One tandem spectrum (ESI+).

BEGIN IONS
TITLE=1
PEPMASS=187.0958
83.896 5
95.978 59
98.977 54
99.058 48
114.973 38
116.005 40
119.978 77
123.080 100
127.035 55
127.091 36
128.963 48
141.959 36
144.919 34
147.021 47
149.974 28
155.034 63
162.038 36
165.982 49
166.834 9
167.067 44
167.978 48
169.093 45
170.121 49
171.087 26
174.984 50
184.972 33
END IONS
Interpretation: Tentative composition C9H15O4+. The call may need more than this one scan. Some main peaks are unassigned, so the spectrum may be mixed. Retention 2.2 min.

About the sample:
Organism: Homo sapiens
Instrument: maXis
Preparation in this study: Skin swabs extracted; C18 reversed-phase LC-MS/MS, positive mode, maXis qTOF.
Run details: material: skin swab; method: C18 reversed-phase, positive mode, maXis
Data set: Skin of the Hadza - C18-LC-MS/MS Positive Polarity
